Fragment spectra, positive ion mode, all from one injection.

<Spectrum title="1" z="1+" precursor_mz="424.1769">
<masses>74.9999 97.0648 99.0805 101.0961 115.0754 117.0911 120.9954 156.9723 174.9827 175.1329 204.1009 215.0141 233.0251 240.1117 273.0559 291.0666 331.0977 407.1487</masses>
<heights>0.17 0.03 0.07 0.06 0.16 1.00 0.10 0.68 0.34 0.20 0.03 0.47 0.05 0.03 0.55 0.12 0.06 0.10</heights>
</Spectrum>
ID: Low-mass fragments fit 117.0911 C6H13O2+, 115.0754 C6H11O2+, 101.0961 C6H13O+, 99.0805 C6H11O+. Candidate ion formulas, none certain: C14H35NO9PS+ 0.15. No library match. RT 4.8 min.

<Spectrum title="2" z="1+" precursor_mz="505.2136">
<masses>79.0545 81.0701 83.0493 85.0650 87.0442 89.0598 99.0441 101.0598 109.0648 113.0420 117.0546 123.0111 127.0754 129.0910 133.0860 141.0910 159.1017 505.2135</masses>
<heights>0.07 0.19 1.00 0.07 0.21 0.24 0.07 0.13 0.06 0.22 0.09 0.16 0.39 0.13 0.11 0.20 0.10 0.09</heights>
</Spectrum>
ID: Candidate ion formulas, none certain: C20H41O10S2+ 0.76. The first would be C20H40O10S2 as [M+H]+. If C20H41O10S2+: fragments: 159.1017 C8H15O3+, 141.0910 C8H13O2+, 133.0860 C6H13O3+, 129.0910 C7H13O2+, 127.0754 C7H11O2+, 123.0111 C3H7O3S+, 117.0546 C5H9O3+, 113.0420 C6H9S+, 109.0648 C7H9O+, 101.0598 C5H9O2+, 99.0441 C5H7O2+, 89.0598 C4H9O2+, 87.0442 C4H7O2+, 85.0650 C5H9O+, 83.0493 C5H7O+, 81.0701 C6H9+, 79.0545 C6H7+. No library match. RT 4.8 min.

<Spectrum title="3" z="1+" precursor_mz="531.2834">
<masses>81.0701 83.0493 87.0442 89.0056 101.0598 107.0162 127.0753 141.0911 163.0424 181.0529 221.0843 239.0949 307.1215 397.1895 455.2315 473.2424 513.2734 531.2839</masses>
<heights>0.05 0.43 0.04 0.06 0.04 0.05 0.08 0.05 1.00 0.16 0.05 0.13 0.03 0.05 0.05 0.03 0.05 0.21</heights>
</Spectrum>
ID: Candidate ion formulas, none certain: C23H47O11S+ 0.88. The first would be C23H46O11S as [M+H]+. If C23H47O11S+: main product ions: 513.2734 C23H45O10S+, 455.2315 C20H39O9S+, 397.1895 C17H33O8S+, 239.0949 C9H19O5S+, 221.0843 C9H17O4S+, 181.0529 C6H13O4S+, 163.0424 C6H11O3S+, 141.0911 C8H13O2+, 127.0753 C7H11O2+, 107.0162 C3H7O2S+, 101.0598 C5H9O2+, 89.0056 C3H5OS+, 87.0442 C4H7O2+, 83.0493 C5H7O+, 81.0701 C6H9+. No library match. RT 4.8 min.

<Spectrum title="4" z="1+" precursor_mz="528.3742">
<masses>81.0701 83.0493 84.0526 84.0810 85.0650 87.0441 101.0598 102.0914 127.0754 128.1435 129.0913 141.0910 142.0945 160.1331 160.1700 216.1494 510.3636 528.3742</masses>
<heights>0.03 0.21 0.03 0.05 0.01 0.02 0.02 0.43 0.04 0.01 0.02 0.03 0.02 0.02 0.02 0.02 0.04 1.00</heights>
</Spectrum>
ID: Candidate ion formulas, none certain: C25H54NO10+ 0.84. If C25H54NO10+: assigned ions: 510.3636 C25H52NO9+, 160.1700 C9H22NO+, 141.0910 C8H13O2+, 127.0754 C7H11O2+, 102.0914 C5H12NO+, 101.0598 C5H9O2+, 87.0441 C4H7O2+, 84.0810 C5H10N+, 83.0493 C5H7O+, 81.0701 C6H9+. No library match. RT 4.8 min.

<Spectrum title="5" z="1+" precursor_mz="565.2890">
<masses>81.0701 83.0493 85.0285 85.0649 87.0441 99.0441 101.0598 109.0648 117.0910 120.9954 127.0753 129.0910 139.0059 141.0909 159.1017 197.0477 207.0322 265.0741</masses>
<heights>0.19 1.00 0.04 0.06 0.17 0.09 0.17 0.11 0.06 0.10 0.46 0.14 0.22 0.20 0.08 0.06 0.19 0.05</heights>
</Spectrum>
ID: Low-mass fragments fit 159.1017 C8H15O3+, 141.0909 C8H13O2+, 129.0910 C7H13O2+, 127.0753 C7H11O2+, 117.0910 C6H13O2+, 109.0648 C7H9O+, 101.0598 C5H9O2+, 99.0441 C5H7O2+, 87.0441 C4H7O2+, 85.0649 C5H9O+, 83.0493 C5H7O+, 81.0701 C6H9+. No confident formula. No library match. RT 4.8 min.

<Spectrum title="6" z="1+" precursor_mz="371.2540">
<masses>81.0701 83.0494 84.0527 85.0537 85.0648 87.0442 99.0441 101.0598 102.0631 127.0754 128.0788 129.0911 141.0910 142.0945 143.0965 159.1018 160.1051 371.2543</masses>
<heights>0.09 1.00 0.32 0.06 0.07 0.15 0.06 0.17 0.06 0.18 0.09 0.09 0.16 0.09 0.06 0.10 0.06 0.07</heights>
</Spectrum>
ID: Best ion formula, uncertain: C17H37O8+. The selected precursor is its M+2 isotope peak. Estimated probability 0.60. RT 4.8 min.

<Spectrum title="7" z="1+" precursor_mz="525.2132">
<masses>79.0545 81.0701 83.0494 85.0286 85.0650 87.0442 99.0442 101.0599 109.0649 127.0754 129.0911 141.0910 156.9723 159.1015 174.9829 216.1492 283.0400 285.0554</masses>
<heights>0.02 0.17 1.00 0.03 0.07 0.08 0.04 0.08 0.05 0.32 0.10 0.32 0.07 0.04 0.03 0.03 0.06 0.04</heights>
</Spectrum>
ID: Candidate ion formulas, none certain: C29H33O9+ 0.76. If C29H33O9+: peaks explained: 141.0910 C8H13O2+, 129.0911 C7H13O2+, 127.0754 C7H11O2+, 109.0649 C7H9O+, 101.0599 C5H9O2+, 87.0442 C4H7O2+, 85.0650 C5H9O+, 83.0494 C5H7O+, 81.0701 C6H9+. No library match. RT 4.8 min.

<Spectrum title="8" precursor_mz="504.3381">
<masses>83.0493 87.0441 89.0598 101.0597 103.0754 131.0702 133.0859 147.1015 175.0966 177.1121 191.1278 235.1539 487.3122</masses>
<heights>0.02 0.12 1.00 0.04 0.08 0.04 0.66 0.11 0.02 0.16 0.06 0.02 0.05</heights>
<ion>"" "C4H7O2+" "C4H9O2+" "C5H9O2+" "C5H11O2+" "" "C6H13O3+" "C7H15O3+" "" "C8H17O4+" "C9H19O4+" "" "C22H47O11+"</ion>
</Spectrum>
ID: [M+NH4]+ of C22H46O11; best candidate, uncertain: CCOCCOCCOCCOCCOCCOCCOCCOCCOCCOCCO. Class: Organooxygen compounds. Estimated probability 0.62. RT 4.9 min.
Ranked candidates for C22H46O11 [M+NH4]+: CCOCCOCCOCCOCCOCCOCCOCCOCCOCCOCCO: 62%; OCCOCCOCCOCCOCCCCOCCOCCOCCOCCOCCO: 3%; something else: 35%

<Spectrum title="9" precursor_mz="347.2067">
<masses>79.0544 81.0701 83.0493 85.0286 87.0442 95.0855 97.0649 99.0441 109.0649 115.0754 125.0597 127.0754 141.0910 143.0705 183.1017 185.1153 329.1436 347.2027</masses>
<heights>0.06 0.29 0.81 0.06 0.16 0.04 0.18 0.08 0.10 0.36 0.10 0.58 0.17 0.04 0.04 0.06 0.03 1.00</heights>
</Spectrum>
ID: Candidate ion formulas, none certain: C17H31O7+ 0.83. The first would be C17H30O7 as [M+H]+. If C17H31O7+: fragment formulas: 183.1017 C10H15O3+, 143.0705 C7H11O3+, 141.0910 C8H13O2+, 127.0754 C7H11O2+, 125.0597 C7H9O2+, 115.0754 C6H11O2+, 109.0649 C7H9O+, 99.0441 C5H7O2+, 97.0649 C6H9O+, 95.0855 C7H11+, 87.0442 C4H7O2+, 85.0286 C4H5O2+, 83.0493 C5H7O+, 81.0701 C6H9+, 79.0544 C6H7+. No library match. RT 4.9 min.

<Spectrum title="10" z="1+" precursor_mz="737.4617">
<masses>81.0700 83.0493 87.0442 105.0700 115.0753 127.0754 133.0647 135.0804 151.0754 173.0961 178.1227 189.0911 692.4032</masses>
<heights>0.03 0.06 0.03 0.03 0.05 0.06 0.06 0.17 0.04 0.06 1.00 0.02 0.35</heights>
<ion>"" "C5H7O+" "" "" "C6H11O2+" "C7H11O2+" "C9H9O+" "C9H11O+" "" "C12H13O+" "C11H16NO+" "" ""</ion>
</Spectrum>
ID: Best ion formula, uncertain: C32H69N2O16+. Another ion of the same compound would help confirm this. Estimated probability 0.62. RT 4.9 min.

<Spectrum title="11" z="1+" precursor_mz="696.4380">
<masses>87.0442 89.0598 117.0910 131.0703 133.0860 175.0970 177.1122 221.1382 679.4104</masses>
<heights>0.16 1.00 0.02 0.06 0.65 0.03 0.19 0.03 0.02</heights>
<ion>"C4H7O2+" "C4H9O2+ from *CCOCCO" "" "C6H11O3+" "C6H13O3+ from *CCOCCOCCO" "" "C8H17O4+ from *CCOCCOCCOCCO" "" ""</ion>
</Spectrum>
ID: Likely HO-PEG15-OH, OCCOCCOCCOCCOCCOCCOCCOCCOCCOCCOCCOCCOCCOCCOCCO (C30H62O16, [M+NH4]+). Class: Organooxygen compounds. Estimated probability 0.89. RT 4.9 min.
Ranked candidates for C30H62O16 [M+NH4]+: HO-PEG15-OH, OCCOCCOCCOCCOCCOCCOCCOCCOCCOCCOCCOCCOCCOCCOCCO: 89%; something else: 11%

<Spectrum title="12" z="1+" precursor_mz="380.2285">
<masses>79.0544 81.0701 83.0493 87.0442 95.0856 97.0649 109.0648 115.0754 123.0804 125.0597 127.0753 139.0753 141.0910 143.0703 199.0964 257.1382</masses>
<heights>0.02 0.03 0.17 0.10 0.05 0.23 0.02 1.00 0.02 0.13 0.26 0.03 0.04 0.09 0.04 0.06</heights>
<ion>"" "" "C5H7O+" "C4H7O2+" "C7H11+" "C6H9O+" "" "C6H11O2+" "" "C7H9O2+" "C7H11O2+" "" "" "C7H11O3+" "" ""</ion>
</Spectrum>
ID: Likely formula C17H30O8 ([M+NH4]+, ion C17H34NO8+). Estimated probability 0.83. RT 5.0 min.

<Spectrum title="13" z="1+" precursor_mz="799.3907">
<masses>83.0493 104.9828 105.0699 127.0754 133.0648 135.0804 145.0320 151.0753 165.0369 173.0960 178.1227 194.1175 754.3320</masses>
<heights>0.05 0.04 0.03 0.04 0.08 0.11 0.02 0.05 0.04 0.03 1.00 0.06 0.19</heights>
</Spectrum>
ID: Mass differences fit C2H7N to 754.3320. Low-mass fragments fit 135.0804 C9H11O+. No confident formula. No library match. RT 5.0 min.

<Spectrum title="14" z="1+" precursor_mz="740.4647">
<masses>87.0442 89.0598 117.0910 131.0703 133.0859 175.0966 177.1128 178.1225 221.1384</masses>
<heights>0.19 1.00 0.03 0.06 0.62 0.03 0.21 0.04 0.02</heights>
<ion>"C4H7O2+" "C4H9O2+ from *CCOCCO" "" "C6H11O3+" "C6H13O3+ from *CCOCCOCCO" "" "C8H17O4+ from *CCOCCOCCOCCO" "C11H16NO+" ""</ion>
</Spectrum>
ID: Likely HO-PEG16-OH, OCCOCCOCCOCCOCCOCCOCCOCCOCCOCCOCCOCCOCCOCCOCCOCCO (C32H66O17, [M+NH4]+). Class: Organooxygen compounds. Estimated probability 0.83. RT 5.0 min.
Ranked candidates for C32H66O17 [M+NH4]+: HO-PEG16-OH, OCCOCCOCCOCCOCCOCCOCCOCCOCCOCCOCCOCCOCCOCCOCCOCCO: 83%; something else: 17%

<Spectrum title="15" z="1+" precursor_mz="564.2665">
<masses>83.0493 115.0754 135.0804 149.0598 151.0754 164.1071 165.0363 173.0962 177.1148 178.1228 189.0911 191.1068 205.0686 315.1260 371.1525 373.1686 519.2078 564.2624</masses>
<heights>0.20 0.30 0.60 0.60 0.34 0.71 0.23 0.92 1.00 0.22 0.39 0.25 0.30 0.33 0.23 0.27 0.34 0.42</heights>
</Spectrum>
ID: Mass differences fit C2H7N to 519.2078. Candidate ion formulas, none certain: C26H46NO8S2+ 0.70. The first would be C26H45NO8S2 as [M+H]+. If C26H46NO8S2+: fragments: 519.2078 C24H39O8S2+, 373.1686 C18H29O6S+, 371.1525 C18H27O6S+, 315.1260 C15H23O5S+, 205.0686 C12H13OS+, 191.1068 C12H15O2+, 189.0911 C12H13O2+, 178.1228 C11H16NO+, 173.0962 C12H13O+, 165.0363 C9H9OS+, 164.1071 C10H14NO+, 151.0754 C9H11O2+, 149.0598 C9H9O2+, 135.0804 C9H11O+, 115.0754 C6H11O2+, 83.0493 C5H7O+. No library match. RT 5.0 min.

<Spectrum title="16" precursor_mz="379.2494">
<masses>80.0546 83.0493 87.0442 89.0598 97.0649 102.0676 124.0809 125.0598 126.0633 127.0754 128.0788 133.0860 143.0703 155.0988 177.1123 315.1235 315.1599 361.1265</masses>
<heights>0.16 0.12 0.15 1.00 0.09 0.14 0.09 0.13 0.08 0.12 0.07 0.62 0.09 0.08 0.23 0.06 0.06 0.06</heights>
<ion>"" "C5H7O+" "C4H7O2+" "" "C6H9O+" "" "" "C7H9O2+" "" "C7H11O2+" "" "" "C7H11O3+" "" "" "" "" ""</ion>
</Spectrum>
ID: Best ion formula, uncertain: C22H35O5+. Estimated probability 0.76. RT 5.0 min.

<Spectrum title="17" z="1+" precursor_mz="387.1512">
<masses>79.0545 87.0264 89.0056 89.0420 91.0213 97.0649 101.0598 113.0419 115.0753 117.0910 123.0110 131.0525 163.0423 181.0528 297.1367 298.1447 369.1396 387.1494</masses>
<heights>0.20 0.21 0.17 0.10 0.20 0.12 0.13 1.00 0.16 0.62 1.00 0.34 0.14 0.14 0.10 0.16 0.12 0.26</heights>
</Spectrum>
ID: Mass differences fit H2O to 369.1396. Low-mass fragments fit 117.0910 C6H13O2+, 115.0753 C6H11O2+, 101.0598 C5H9O2+, 97.0649 C6H9O+, 79.0545 C6H7+. Candidate ion formulas, none certain: C18H28ClN2O3S+ 0.12. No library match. RT 5.0 min.

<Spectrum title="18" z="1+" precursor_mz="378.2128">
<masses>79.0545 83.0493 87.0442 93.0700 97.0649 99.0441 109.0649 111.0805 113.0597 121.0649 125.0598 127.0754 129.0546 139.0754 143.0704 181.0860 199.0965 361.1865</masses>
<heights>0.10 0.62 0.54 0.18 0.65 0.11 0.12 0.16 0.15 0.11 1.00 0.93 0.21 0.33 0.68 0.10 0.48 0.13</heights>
<ion>"C6H7+" "C5H7O+" "C4H7O2+" "C7H9+" "C6H9O+" "C5H7O2+" "C7H9O+" "C7H11O+" "C6H9O2+" "C8H9O+" "C7H9O2+" "C7H11O2+" "C6H9O3+" "C8H11O2+" "C7H11O3+" "C10H13O3+" "C10H15O4+" "C17H29O8+"</ion>
</Spectrum>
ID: [M+NH4]+ of C17H28O8; a weak lead is C(OCC(COCC1CO1)(COCC1CO1)COCC1CO1)C1CO1 or something close to it. Estimated probability 0.51. RT 5.1 min.
Ranked candidates for C17H28O8 [M+NH4]+: C(OCC(COCC1CO1)(COCC1CO1)COCC1CO1)C1CO1: 18%; something else: 82%

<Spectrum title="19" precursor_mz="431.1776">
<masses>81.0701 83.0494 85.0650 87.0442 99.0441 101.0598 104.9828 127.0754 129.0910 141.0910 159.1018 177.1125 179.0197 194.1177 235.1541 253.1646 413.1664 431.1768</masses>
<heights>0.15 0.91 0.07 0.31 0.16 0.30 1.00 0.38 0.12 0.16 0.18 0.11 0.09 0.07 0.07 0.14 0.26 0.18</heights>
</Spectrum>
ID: Mass differences fit H2O to 413.1664. Low-mass fragments fit 159.1018 C8H15O3+, 141.0910 C8H13O2+, 129.0910 C7H13O2+, 127.0754 C7H11O2+, 101.0598 C5H9O2+, 99.0441 C5H7O2+, 87.0442 C4H7O2+, 85.0650 C5H9O+, 83.0494 C5H7O+, 81.0701 C6H9+. No confident formula. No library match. RT 5.1 min.

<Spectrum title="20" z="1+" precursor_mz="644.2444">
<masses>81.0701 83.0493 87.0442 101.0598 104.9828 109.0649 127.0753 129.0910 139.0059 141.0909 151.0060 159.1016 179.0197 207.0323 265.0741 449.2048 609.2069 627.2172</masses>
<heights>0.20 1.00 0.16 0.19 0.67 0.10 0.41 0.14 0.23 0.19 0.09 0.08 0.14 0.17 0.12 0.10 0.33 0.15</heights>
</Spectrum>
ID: Mass differences fit NH3 to 627.2172, H2O + NH3 to 609.2069. Low-mass fragments fit 159.1016 C8H15O3+, 141.0909 C8H13O2+, 129.0910 C7H13O2+, 127.0753 C7H11O2+, 109.0649 C7H9O+, 101.0598 C5H9O2+, 87.0442 C4H7O2+, 83.0493 C5H7O+, 81.0701 C6H9+. No confident formula. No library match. RT 5.2 min.

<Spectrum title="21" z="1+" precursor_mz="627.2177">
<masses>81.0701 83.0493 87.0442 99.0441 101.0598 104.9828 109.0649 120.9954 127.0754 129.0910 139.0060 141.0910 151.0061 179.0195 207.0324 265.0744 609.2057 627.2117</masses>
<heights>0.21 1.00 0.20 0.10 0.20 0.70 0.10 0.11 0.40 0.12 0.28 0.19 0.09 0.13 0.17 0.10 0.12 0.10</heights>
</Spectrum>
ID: Mass differences fit H2O to 609.2057. Low-mass fragments fit 141.0910 C8H13O2+, 129.0910 C7H13O2+, 127.0754 C7H11O2+, 109.0649 C7H9O+, 101.0598 C5H9O2+, 99.0441 C5H7O2+, 87.0442 C4H7O2+, 83.0493 C5H7O+, 81.0701 C6H9+. No confident formula. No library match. RT 5.2 min.

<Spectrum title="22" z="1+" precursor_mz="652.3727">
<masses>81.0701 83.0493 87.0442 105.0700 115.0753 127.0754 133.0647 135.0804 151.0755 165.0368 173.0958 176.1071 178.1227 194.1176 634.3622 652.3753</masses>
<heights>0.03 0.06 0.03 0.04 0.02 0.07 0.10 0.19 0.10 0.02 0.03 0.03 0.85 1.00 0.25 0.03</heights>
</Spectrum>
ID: Mass differences fit H2O to 634.3622. Low-mass fragments fit 135.0804 C9H11O+, 127.0754 C7H11O2+, 83.0493 C5H7O+. Candidate ion formulas, none certain: C33H55N3O8P+ 0.11. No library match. RT 5.2 min.

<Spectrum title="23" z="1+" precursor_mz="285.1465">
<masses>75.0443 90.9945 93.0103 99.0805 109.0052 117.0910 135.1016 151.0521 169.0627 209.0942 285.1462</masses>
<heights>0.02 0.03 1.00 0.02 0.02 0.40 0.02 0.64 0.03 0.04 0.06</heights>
<ion>"" "" "C3H6ClO+" "" "" "C6H13O2+" "" "C6H12ClO2+" "" "C9H18ClO3+" "C12H26ClO5+ (precursor)"</ion>
</Spectrum>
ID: Best ion formula, uncertain: C12H26ClO5+. Estimated probability 0.58. RT 5.3 min.
Ranked candidates for C12H25ClO5 [M+H]+: CC(CO)OCC(C)OCC(C)OCC(O)CCl (in silico): 5%; CC(O)COC(C)COC(C)COCC(O)CCl (in silico): 5%; something else: 90%

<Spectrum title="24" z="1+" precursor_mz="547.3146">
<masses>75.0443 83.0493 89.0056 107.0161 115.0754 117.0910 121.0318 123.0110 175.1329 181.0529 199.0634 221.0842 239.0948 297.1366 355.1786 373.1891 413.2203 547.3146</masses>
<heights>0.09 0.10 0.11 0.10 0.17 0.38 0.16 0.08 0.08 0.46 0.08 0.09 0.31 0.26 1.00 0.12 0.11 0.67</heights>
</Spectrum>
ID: Low-mass fragments fit 117.0910 C6H13O2+, 115.0754 C6H11O2+, 83.0493 C5H7O+, 75.0443 C3H7O2+. Candidate ion formulas, none certain: C24H51O11S+ 0.15. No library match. RT 5.3 min.

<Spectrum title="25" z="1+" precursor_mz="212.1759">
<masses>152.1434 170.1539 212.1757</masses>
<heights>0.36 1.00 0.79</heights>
<ion>"C10H18N+" "C10H20NO+" "C11H22N3O+ (precursor)"</ion>
</Spectrum>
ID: Likely formula C11H21N3O ([M+H]+, ion C11H22N3O+). Estimated probability 0.82. RT 5.3 min.

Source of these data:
Source given for the study: environmental samples
Instrument: Q Exactive
Preparation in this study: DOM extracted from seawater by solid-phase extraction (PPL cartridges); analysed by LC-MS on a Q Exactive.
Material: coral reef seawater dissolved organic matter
Extract: solid-phase extraction (PPL)
Setting: coral reef
Method: Q Exactive LC-MS
Title: DOM - Curacao Coral Reef
